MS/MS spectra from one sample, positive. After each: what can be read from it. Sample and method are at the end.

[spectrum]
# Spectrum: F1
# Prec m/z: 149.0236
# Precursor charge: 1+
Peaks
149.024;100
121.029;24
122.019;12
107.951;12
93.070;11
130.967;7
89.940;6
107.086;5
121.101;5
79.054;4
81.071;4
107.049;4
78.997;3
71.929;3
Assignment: Tentative composition C8H5O3+. It comes off at 272 s.

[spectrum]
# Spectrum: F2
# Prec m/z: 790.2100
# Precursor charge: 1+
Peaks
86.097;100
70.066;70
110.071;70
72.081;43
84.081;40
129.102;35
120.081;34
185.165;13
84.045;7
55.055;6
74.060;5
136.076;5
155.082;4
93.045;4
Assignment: Low-mass fragments fit 110.071 C5H8N3+, 86.097 C5H12N+, 84.081 C5H10N+, 72.081 C4H10N+, 70.066 C4H8N+. Commonly read as 110.071 (histidine immonium), 86.097 (leucine or isoleucine immonium), 84.081 (lysine or pipecolate immonium), though other structures fit. It comes off at 272 s.

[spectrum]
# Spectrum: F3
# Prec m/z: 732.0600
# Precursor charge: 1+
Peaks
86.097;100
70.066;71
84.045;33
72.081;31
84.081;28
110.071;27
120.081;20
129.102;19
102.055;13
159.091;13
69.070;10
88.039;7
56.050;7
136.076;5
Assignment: Low-mass fragments fit 86.097 C5H12N+, 84.081 C5H10N+, 84.045 C4H6NO+, 72.081 C4H10N+, 70.066 C4H8N+. Commonly read as 86.097 (leucine or isoleucine immonium), 84.081 (lysine or pipecolate immonium), 84.045 (glutamate or glutamine fragment), though other structures fit. It comes off at 313 s.

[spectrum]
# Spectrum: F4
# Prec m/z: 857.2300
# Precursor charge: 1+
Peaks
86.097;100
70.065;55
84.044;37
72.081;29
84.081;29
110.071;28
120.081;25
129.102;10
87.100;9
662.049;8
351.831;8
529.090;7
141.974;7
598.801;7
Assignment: Low-mass fragments fit 86.097 C5H12N+, 84.081 C5H10N+, 84.044 C4H6NO+, 72.081 C4H10N+, 70.065 C4H8N+. Commonly read as 86.097 (leucine or isoleucine immonium), 84.081 (lysine or pipecolate immonium), 84.044 (glutamate or glutamine fragment), though other structures fit. It comes off at 318 s.

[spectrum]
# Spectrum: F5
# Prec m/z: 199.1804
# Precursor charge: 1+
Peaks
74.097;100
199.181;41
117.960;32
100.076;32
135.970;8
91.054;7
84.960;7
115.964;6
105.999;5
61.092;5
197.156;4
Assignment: Main product ions: 100.076 C5H10NO+, 74.097 C4H12N+. C11H23N2O+; most likely C11H22N2O as [M+H]+. No structure assigned. Class: Organic carbonic acids and derivatives. It comes off at 366 s.
Ranked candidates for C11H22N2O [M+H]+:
  3-cyclohexyl-1,1-diethylurea, CCN(CC)C(=O)NC1CCCCC1 (49%)
  something else (51%)

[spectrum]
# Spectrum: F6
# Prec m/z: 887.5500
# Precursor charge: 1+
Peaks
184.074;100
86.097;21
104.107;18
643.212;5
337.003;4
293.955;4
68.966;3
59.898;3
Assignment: Low-mass fragments fit 104.107 C5H14NO+, 86.097 C5H12N+. Commonly read as 104.107 (choline), though other structures fit. It comes off at 412 s.

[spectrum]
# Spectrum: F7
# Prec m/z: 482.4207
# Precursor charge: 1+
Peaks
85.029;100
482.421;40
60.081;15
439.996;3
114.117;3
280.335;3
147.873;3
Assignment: The ion is C29H56NO4+. Class: Fatty Acyls. A better scan would help confirm this. It comes off at 495 s.

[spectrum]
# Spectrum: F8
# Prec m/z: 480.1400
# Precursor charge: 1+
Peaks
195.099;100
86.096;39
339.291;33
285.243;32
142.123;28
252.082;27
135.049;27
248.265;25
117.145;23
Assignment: Low-mass fragments fit 142.123 C8H16NO+, 86.096 C5H12N+. Commonly read as 86.096 (leucine or isoleucine immonium), though other structures fit. It comes off at 502 s.

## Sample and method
Species: Mus musculus
Acquired on: Q Exactive
Preparation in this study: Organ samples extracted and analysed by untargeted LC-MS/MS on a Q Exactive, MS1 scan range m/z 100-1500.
Sex: female
Material: heart
Data set: ABX 3D Mouse Plates 22-28
Keywords: 3DMouse
Repository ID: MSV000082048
